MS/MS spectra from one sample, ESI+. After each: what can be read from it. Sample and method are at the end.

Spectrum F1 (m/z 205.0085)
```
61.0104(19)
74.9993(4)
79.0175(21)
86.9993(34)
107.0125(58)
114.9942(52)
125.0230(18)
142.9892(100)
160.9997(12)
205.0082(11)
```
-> Reads as calcium adduct ion (CaC5H11NO3S+). Eluted at 1.2 min.

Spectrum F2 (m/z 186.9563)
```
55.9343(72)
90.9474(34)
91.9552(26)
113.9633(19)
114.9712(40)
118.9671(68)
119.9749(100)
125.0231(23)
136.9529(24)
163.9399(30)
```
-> Likely inorganic or metal-containing ion. Eluted at 0.9 min.

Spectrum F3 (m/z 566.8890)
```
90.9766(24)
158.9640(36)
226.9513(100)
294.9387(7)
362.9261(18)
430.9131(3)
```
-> Likely inorganic or metal-containing ion. Eluted at 0.6 min.

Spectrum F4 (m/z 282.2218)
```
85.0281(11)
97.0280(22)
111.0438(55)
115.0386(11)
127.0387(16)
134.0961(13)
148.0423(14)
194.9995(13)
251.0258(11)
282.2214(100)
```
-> Best ion formula, uncertain: C20H28N+. This scan alone may not settle the call. Eluted at 1.0 min.

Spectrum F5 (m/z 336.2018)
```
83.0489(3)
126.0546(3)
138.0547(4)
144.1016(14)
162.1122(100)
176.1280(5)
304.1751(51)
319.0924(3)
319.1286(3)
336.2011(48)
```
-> Likely formula C15H29NO7 ([M+H]+, ion C15H30NO7+). Eluted at 1.4 min.
Fragment ions: 336.2011: precursor; 304.1751: C14H26NO6+ loss of CH4O; 176.1280: C8H18NO3+; 162.1122: C7H16NO3+; 144.1016: C7H14NO2+

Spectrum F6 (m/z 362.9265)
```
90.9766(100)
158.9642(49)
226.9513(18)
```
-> Likely inorganic or metal-containing ion. Eluted at 0.6 min.

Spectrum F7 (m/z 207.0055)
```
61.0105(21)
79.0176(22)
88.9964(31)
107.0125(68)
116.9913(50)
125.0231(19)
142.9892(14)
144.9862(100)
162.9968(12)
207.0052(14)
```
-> Composition C8H8KO4+; not identified further. Another ion of the same compound would help confirm this. Eluted at 1.2 min.

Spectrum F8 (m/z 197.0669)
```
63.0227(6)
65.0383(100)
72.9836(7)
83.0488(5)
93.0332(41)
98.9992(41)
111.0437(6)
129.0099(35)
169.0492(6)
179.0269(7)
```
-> By mass alone: 169.0492 C8H9O4+, 93.0332 C6H5O+, 65.0383 C5H5+, 63.0227 C5H3+. Eluted at 1.1 min.

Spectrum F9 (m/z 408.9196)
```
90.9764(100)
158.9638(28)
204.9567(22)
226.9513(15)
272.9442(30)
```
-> Likely inorganic or metal-containing ion. Eluted at 0.6 min.

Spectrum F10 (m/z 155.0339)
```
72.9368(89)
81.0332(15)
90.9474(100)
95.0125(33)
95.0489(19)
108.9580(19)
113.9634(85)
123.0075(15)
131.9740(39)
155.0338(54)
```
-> Likely formula C7H6O4 ([M+H]+, ion C7H7O4+). Some main peaks are unassigned, so the spectrum may be mixed. Eluted at 0.8 min.

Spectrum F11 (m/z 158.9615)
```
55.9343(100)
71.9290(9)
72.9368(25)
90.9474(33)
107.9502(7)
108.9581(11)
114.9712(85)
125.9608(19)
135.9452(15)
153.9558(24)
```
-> Likely inorganic or metal-containing ion. Eluted at 0.9 min.

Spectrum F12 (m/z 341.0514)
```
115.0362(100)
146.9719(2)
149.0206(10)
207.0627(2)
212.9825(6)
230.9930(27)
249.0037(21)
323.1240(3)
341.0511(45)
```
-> Likely O=S(=O)(O)CC1OC(OCC(O)CO)C(O)C(O)C1O or a close isomer (C9H18O10S, [M+Na]+). Class: Glycerolipids. Eluted at 0.8 min.
Structure candidates for C9H18O10S [M+Na]+, most likely first: 71% O=S(=O)(O)CC1OC(OCC(O)CO)C(O)C(O)C1O; 13% O=S(=O)(O)CC1OC(OC(CO)CO)C(O)C(O)C1O; 16% none of these
Fragment ions: 341.0511: precursor; 249.0037: C6H10NaO7S+ loss of C3H8O3; 115.0362: C3H8NaO3+

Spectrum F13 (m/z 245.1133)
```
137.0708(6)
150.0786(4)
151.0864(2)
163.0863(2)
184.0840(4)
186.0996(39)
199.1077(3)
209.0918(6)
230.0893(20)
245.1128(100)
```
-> Likely Palythine, COC1=C(NCC(=O)O)CC(O)(CO)CC1=N (C10H16N2O5, [M+H]+). Class: Carboxylic acids and derivatives. Eluted at 0.9 min.
Structure candidates for C10H16N2O5 [M+H]+, most likely first: 79% Palythine, COC1=C(NCC(=O)O)CC(O)(CO)CC1=N; 21% none of these
Fragment ions: 245.1128: precursor; 230.0893: C9H14N2O5+•; 209.0918: C10H13N2O3+ loss of 2 H2O; 199.1077: C9H15N2O3+ loss of CH2O2; 184.0840: C8H12N2O3+•; 163.0863: C9H11N2O+ loss of CH6O4; 151.0864: C8H11N2O+ loss of C2H6O4; 137.0708: C7H9N2O+

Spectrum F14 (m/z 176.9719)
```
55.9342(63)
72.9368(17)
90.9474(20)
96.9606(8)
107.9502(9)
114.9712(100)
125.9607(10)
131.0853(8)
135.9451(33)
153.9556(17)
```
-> Likely inorganic or metal-containing ion. Eluted at 0.9 min.

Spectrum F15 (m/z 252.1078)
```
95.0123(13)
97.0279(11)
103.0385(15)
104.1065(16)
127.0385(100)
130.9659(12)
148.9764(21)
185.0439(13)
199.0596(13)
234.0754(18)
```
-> Likely formula C9H14O7 ([M+NH4]+, ion C9H18NO7+). Eluted at 0.8 min.
Fragment ions: 199.0596: C9H11O5+ loss of 2 H2O + NH3; 185.0439: C8H9O5+ loss of CH9NO2; 127.0385: C6H7O3+; 103.0385: C4H7O3+; 97.0279: C5H5O2+; 95.0123: C5H3O2+

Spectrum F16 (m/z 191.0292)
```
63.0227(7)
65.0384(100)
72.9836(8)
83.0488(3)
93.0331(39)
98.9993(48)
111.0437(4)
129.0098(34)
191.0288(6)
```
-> Tentative formulas, best first: C7H12O2PS+ (score 0.20, explains 100%); C8H12ClOS+ (score 0.10, explains 93%). By mass alone: 93.0331 C6H5O+. Eluted at 1.1 min.

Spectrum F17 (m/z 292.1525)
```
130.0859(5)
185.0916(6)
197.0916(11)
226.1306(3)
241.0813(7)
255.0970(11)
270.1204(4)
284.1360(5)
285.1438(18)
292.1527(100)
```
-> By mass alone: 130.0859 C6H12NO2+. Eluted at 1.4 min.

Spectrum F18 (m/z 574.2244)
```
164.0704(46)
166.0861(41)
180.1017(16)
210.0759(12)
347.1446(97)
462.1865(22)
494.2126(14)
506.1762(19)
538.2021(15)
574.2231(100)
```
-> Tentative formulas, best first: C24H36N3O13+ (score 0.44, explains 100%). Losses from the precursor: 2 H2O to 538.2021. By mass alone: 166.0861 C9H12NO2+. Eluted at 1.1 min.

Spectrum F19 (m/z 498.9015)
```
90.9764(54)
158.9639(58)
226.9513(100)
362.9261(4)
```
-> Reads as salt cluster ion (C7H3O10F6Na6+). Eluted at 0.6 min.

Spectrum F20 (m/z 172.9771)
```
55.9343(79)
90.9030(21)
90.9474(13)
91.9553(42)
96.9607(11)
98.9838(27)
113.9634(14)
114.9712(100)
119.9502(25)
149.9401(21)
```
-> Likely inorganic or metal-containing ion. Eluted at 1.0 min.

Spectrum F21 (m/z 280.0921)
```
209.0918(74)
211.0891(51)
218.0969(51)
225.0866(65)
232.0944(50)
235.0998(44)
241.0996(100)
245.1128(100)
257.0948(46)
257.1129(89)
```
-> Composition C8H20NNaO6P+; not identified further. This scan alone may not settle the call. Eluted at 0.6 min.

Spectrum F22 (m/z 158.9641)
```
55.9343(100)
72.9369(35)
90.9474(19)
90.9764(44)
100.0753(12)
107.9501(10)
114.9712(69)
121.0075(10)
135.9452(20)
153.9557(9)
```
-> Likely inorganic or metal-containing ion. Eluted at 0.6 min.

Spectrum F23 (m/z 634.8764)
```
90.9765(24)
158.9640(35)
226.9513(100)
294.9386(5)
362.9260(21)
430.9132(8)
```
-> Likely inorganic or metal-containing ion. Eluted at 0.6 min.

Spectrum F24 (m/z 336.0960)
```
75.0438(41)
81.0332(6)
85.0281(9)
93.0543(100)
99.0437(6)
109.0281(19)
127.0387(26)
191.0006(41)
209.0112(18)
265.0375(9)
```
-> Tentatively O=S(=O)(O)CC1OC(OCC(O)CO)C(O)C(O)C1O or a related isomer (C9H18O10S, [M+NH4]+). Class: Glycerolipids. Eluted at 0.7 min.
Structure candidates for C9H18O10S [M+NH4]+, most likely first: 68% O=S(=O)(O)CC1OC(OCC(O)CO)C(O)C(O)C1O; 9% O=S(=O)(O)CC1OC(OC(CO)CO)C(O)C(O)C1O; 23% none of these
Fragment ions: 265.0375: C9H13O7S+ loss of H9NO3; 209.0112: C6H9O6S+; 191.0006: C6H7O5S+; 127.0387: C6H7O3+; 109.0281: C6H5O2+; 99.0437: C5H7O2+; 93.0543: C3H9O3+; 85.0281: C4H5O2+; 81.0332: C5H5O+; 75.0438: C3H7O2+

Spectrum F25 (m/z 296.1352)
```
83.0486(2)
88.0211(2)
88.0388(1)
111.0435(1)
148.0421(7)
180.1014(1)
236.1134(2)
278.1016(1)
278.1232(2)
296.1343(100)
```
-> Losses from the precursor: H2O to 278.1232, C2H4O2 to 236.1134. By mass alone: 111.0435 C6H7O2+, 88.0388 C3H6NO2+, 83.0486 C5H7O+. Eluted at 1.3 min.

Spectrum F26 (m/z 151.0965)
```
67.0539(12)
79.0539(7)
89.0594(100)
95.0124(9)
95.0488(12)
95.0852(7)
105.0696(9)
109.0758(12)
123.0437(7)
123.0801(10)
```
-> Likely Triethylene glycol, OCCOCCOCCO (C6H14O4, [M+H]+). Class: Organooxygen compounds. Eluted at 1.3 min.
Structure candidates for C6H14O4 [M+H]+, most likely first: 77% Triethylene glycol, OCCOCCOCCO; 23% none of these
Fragment ions: 89.0594: C4H9O2+ (*CCOCCO); 79.0539: C6H7+ loss of H8O4; 67.0539: C5H7+ loss of CH8O4

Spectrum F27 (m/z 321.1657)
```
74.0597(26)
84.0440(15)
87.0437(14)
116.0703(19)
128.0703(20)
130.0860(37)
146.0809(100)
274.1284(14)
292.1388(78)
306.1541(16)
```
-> Best ion formula, uncertain: C13H25N2O7+. Eluted at 1.3 min.
Fragment ions: 292.1388: C12H22NO7+ loss of CH3N; 274.1284: C12H20NO6+ loss of CH5NO; 146.0809: C6H12NO3+; 130.0860: C6H12NO2+; 128.0703: C6H10NO2+; 116.0703: C5H10NO2+; 87.0437: C4H7O2+; 84.0440: C4H6NO+; 74.0597: C3H8NO+

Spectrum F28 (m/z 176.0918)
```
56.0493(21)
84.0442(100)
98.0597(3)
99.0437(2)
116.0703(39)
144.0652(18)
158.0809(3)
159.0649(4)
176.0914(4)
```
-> [M+H]+ of C7H13NO4; best candidate, uncertain: dimethyl 2-aminopentanedioate, COC(=O)CCC(N)C(=O)OC. Class: Carboxylic acids and derivatives. Eluted at 1.1 min.
Structure candidates for C7H13NO4 [M+H]+, most likely first: 70% dimethyl 2-aminopentanedioate, COC(=O)CCC(N)C(=O)OC; 30% none of these
Fragment ions: 176.0914: precursor; 159.0649: C7H11O4+ loss of NH3; 144.0652: C6H10NO3+ loss of CH4O; 116.0703: C5H10NO2+ loss of C2H4O2; 84.0442: C4H6NO+ loss of C3H8O3; 56.0493: C3H6N+

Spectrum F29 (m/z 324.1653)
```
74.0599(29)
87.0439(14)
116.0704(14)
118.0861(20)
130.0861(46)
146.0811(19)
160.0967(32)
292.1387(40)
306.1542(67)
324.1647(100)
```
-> Likely formula C13H25NO8 ([M+H]+, ion C13H26NO8+). Class: Organooxygen compounds. This scan alone may not settle the call. Eluted at 1.0 min.
Fragment ions: 324.1647: precursor; 306.1542: C13H24NO7+ loss of H2O; 292.1387: C12H22NO7+ loss of CH4O; 160.0967: C7H14NO3+; 146.0811: C6H12NO3+; 130.0861: C6H12NO2+; 118.0861: C5H12NO2+; 116.0704: C5H10NO2+; 87.0439: C4H7O2+; 74.0599: C3H8NO+

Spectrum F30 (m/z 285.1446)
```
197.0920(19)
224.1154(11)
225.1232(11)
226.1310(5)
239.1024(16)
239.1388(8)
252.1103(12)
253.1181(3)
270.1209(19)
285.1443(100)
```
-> Likely Palythene, CC=CNC1=C(OC)C(=NCC(=O)O)CC(O)(CO)C1 (C13H20N2O5, [M+H]+). Class: Carboxylic acids and derivatives. Eluted at 1.0 min.
Structure candidates for C13H20N2O5 [M+H]+, most likely first: 76% Palythene, CC=CNC1=C(OC)C(=NCC(=O)O)CC(O)(CO)C1; 24% none of these
Fragment ions: 285.1443: precursor; 270.1209: C12H18N2O5+•; 253.1181: C12H17N2O4+ loss of CH4O; 252.1103: C12H16N2O4+•; 239.1388: C12H19N2O3+ loss of CH2O2; 239.1024: C11H15N2O4+ loss of C2H6O; 226.1310: C11H18N2O3+•; 225.1232: C11H17N2O3+ (*N=C1CC(O)(CO)CC(NC=CC)=C1OC); 224.1154: C11H16N2O3+•; 197.0920: C9H13N2O3+ loss of C4H8O2

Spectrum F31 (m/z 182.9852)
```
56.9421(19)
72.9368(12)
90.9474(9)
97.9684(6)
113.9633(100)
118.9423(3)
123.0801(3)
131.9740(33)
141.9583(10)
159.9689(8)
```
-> Likely inorganic or metal-containing ion. Eluted at 0.9 min.

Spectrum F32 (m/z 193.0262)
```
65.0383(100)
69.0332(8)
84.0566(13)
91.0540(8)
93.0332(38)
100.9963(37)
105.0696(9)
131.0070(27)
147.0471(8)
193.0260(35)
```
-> By mass alone: 69.0332 C4H5O+, 65.0383 C5H5+. Eluted at 1.2 min.

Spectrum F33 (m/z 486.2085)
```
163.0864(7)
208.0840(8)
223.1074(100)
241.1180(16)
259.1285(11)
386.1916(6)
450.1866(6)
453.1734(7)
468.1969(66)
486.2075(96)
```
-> Best ion formula, uncertain: C21H32N3O10+. Eluted at 1.2 min.
Fragment ions: 486.2075: precursor; 468.1969: C21H30N3O9+ loss of H2O; 450.1866: C21H28N3O8+ loss of 2 H2O; 386.1916: C17H28N3O7+; 259.1285: C11H19N2O5+; 241.1180: C11H17N2O4+; 223.1074: C11H15N2O3+; 163.0864: C9H11N2O+

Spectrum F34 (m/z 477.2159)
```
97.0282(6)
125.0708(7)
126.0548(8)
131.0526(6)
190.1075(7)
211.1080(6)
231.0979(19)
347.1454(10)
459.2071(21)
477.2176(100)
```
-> By mass alone: 126.0548 C6H8NO2+, 125.0708 C6H9N2O+, 97.0282 C5H5O2+. Eluted at 1.1 min.

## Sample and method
Acquired on: Orbitrap Fusion Lumos
Preparation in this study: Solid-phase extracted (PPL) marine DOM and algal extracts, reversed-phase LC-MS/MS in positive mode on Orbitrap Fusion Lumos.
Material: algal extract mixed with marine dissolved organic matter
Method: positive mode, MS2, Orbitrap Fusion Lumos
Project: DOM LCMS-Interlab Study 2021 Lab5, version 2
